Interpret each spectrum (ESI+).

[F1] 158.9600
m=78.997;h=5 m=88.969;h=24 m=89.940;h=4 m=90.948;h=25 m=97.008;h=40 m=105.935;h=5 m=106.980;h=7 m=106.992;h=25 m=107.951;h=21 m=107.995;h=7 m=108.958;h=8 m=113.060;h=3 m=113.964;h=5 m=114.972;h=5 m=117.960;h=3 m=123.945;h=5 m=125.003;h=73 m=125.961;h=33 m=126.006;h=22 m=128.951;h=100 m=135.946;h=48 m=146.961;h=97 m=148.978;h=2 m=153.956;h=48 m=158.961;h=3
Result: Likely inorganic or metal-containing ion. RT 1.9 min.

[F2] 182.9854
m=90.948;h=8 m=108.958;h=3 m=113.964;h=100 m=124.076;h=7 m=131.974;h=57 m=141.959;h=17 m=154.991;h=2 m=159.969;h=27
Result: Likely inorganic or metal-containing ion. RT 1.9 min.

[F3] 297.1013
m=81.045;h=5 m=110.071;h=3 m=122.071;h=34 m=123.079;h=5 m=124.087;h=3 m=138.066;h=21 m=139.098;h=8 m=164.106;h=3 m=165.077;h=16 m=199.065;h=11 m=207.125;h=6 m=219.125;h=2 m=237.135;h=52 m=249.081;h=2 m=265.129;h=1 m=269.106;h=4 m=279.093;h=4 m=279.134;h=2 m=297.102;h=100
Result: Ion formula probably C12H17N4O3S+. A better scan would help confirm this. RT 1.9 min.
Annotated peaks: 81.045 = C4H5N2+ | 110.071 = C5H8N3+ | 122.071 = C6H8N3+ | 123.079 = C6H9N3+• | 124.087 = C6H10N3+ | 138.066 = C6H8N3O+ | 139.098 = C6H11N4+ | 165.077 = C7H9N4O+ | 199.065 = C7H11N4OS+ | 207.125 = C10H15N4O+ | 237.135 = C11H17N4O2+ | 249.081 = C11H13N4OS+ | 269.106 = C11H17N4O2S+ | 297.102 = C12H17N4O3S+ (precursor)

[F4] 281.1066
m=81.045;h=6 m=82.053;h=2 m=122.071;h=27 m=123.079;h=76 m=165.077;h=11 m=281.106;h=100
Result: Tentatively Cc1ncc(Cn2c(C)c(CCO)sc2=O)c(N)n1 (C12H16N4O2S, [M+H]+). RT 1.9 min.
Annotated peaks: 81.045 = C4H5N2+ | 122.071 = C6H8N3+ | 123.079 = C6H9N3+• | 165.077 = C7H9N4O+ | 281.106 = C12H17N4O2S+ (precursor)
Ranked candidates for C12H16N4O2S [M+H]+: 0.66 Cc1ncc(Cn2c(C)c(CCO)sc2=O)c(N)n1 | 0.34 none of these

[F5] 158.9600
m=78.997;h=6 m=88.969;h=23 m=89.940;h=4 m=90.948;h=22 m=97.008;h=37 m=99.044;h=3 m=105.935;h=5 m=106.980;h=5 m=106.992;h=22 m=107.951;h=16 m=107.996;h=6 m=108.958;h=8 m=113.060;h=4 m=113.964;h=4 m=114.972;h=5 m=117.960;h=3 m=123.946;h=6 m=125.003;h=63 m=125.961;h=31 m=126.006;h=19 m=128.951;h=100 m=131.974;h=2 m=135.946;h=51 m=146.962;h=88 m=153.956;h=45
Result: Likely inorganic or metal-containing ion. A better scan would help confirm this. RT 1.9 min.

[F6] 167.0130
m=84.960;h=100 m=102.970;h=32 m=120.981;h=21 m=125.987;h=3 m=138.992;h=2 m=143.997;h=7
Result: Likely inorganic or metal-containing ion. RT 2.0 min.

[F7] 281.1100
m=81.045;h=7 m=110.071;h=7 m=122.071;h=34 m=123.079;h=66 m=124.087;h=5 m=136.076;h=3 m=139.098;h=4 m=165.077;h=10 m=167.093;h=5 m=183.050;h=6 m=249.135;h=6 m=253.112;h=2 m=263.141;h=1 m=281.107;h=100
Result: Low-mass fragments fit 136.076 C8H10NO+, 81.045 C4H5N2+. Formula candidates: C8H17N4O7+ (score 0.38, explains 79%). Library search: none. RT 2.0 min.

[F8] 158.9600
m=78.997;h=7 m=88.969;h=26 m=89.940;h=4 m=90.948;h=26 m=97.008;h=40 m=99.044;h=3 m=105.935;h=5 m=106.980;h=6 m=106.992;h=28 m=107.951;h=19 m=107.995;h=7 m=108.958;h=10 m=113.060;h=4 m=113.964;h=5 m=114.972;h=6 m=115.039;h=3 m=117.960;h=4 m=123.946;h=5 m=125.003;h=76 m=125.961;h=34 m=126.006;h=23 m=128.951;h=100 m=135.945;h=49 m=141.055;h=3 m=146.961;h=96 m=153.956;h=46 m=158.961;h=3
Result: Likely inorganic or metal-containing ion. A better scan would help confirm this. RT 2.0 min.

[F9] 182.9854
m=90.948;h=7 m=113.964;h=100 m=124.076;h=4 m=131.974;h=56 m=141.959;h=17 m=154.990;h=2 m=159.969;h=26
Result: Likely inorganic or metal-containing ion. A better scan would help confirm this. RT 2.1 min.

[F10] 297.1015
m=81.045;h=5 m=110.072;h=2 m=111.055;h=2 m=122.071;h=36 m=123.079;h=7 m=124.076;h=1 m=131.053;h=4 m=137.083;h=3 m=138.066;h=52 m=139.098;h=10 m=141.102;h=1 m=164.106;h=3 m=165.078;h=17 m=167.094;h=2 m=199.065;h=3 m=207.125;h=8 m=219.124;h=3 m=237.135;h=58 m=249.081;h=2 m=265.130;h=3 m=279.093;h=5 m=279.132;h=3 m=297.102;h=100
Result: Ion formula probably C12H17N4O3S+. A better scan would help confirm this. RT 2.1 min.
Annotated peaks: 81.045 = C4H5N2+ | 122.071 = C6H8N3+ | 123.079 = C6H9N3+• | 131.053 = C6H11OS+ | 137.083 = C6H9N4+ | 138.066 = C6H8N3O+ | 139.098 = C6H11N4+ | 165.078 = C7H9N4O+ | 167.094 = C7H11N4O+ | 199.065 = C7H11N4OS+ | 207.125 = C10H15N4O+ | 219.124 = C11H15N4O+ | 237.135 = C11H17N4O2+ | 265.130 = C12H17N4O3+ | 297.102 = C12H17N4O3S+ (precursor)

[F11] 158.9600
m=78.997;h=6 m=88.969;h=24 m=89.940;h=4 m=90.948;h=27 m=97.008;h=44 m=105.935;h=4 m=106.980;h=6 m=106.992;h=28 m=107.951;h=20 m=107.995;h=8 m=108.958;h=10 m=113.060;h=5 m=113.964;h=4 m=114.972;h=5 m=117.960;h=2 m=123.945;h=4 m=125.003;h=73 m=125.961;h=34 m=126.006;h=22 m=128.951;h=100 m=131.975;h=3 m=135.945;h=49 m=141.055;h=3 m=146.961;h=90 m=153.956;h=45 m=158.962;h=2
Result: Likely inorganic or metal-containing ion. RT 2.1 min.

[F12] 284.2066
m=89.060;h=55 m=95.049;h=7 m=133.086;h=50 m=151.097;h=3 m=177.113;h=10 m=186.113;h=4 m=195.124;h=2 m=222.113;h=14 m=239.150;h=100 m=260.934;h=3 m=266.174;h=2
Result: Tentatively 3,6,9,12,15-Pentaoxaheptadecan-1-ol, CCOCCOCCOCCOCCOCCO (C12H26O6, [M+NH4]+). Likely class: Organooxygen compounds. RT 2.2 min.
Annotated peaks: 89.060 = C4H9O2+ | 95.049 = C6H7O+ | 133.086 = C6H13O3+ | 186.113 = C9H16NO3+ | 239.150 = C10H23O6+
Ranked candidates for C12H26O6 [M+NH4]+: 0.53 3,6,9,12,15-Pentaoxaheptadecan-1-ol, CCOCCOCCOCCOCCOCCO | 0.47 none of these

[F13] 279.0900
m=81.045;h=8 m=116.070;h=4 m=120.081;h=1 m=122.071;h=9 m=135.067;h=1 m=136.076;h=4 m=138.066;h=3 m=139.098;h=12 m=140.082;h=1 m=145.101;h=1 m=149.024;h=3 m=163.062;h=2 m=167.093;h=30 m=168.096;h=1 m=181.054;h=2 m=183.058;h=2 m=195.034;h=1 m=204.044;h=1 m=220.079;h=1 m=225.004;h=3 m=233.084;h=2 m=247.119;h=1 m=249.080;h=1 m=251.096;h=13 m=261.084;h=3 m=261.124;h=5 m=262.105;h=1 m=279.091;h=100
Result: Precursor loses CO to 251.096. Low-mass fragments fit 167.093 C7H11N4O+, 139.098 C6H11N4+, 138.066 C6H8N3O+, 136.076 C8H10NO+, 122.071 C6H8N3+, 81.045 C4H5N2+. No formula scored well. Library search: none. RT 2.2 min.

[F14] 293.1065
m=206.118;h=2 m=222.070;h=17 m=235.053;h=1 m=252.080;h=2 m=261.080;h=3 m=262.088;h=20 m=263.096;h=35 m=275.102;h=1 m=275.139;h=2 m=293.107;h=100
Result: Precursor loses CH2O to 263.096. Formula candidates: C13H17N4O2S+ (score 0.60, explains 84%). Top candidate: [M+H]+ of C13H16N4O2S. Assuming C13H17N4O2S+: fragment formulas: 263.096 C12H15N4OS+, 261.080 C12H13N4OS+, 252.080 C11H14N3O2S+, 222.070 C10H12N3OS+, 206.118 C12H16NO2+. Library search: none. RT 2.2 min.

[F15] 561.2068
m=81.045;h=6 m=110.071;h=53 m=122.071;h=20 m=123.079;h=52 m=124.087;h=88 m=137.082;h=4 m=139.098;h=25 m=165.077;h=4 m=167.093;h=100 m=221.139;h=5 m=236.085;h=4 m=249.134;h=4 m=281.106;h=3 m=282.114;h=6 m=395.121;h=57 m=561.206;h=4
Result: Ion formula probably C24H33N8O4S2+. This ion alone may not settle the call. RT 2.2 min.
Annotated peaks: 81.045 = C4H5N2+ | 110.071 = C5H8N3+ | 122.071 = C6H8N3+ | 123.079 = C6H9N3+• | 124.087 = C6H10N3+ | 139.098 = C6H11N4+ | 167.093 = C7H11N4O+ | 236.085 = C11H14N3OS+ | 282.114 = C10H16N7OS+ | 561.206 = C24H33N8O4S2+ (precursor)

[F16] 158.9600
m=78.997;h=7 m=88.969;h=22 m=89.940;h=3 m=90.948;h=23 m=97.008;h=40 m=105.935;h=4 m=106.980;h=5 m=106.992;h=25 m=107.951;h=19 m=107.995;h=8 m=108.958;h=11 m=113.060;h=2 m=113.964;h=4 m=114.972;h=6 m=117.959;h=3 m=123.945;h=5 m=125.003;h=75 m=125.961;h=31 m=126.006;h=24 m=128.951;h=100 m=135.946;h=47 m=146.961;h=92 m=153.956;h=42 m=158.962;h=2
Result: Likely inorganic or metal-containing ion. RT 2.2 min.

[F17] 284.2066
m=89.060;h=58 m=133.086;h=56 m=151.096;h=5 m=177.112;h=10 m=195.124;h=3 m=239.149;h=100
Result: Tentatively 3,6,9,12,15-Pentaoxaheptadecan-1-ol, CCOCCOCCOCCOCCOCCO (C12H26O6, [M+NH4]+). Likely class: Organooxygen compounds. RT 2.3 min.
Annotated peaks: 89.060 = C4H9O2+ | 133.086 = C6H13O3+ | 151.096 = C6H15O4+ | 239.149 = C10H23O6+
Ranked candidates for C12H26O6 [M+NH4]+: 0.55 3,6,9,12,15-Pentaoxaheptadecan-1-ol, CCOCCOCCOCCOCCOCCO | 0.45 none of these

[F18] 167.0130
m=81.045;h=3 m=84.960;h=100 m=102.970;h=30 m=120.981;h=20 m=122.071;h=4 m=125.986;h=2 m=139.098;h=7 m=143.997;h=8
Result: Likely inorganic or metal-containing ion. RT 2.3 min.

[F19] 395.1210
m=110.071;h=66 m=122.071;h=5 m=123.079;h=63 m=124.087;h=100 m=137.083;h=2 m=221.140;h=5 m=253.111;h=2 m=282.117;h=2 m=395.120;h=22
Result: Low-mass fragments fit 124.087 C6H10N3+, 110.071 C5H8N3+. Often a marker: 110.071 (histidine immonium); isomers are possible. Formula candidates: C17H23N4O3S2+ (score 0.49, explains 97%). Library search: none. RT 2.3 min.

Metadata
Instrument: Q-Exactive
Study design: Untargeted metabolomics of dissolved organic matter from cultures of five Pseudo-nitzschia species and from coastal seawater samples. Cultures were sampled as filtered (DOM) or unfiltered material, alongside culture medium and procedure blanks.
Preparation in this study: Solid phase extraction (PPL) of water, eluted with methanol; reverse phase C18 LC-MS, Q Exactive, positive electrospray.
Sample: extract: filtered (DOM); material: culture dissolved organic matter; run type: medium control
Data set: Pseudonitzschia Metabolomes
Repository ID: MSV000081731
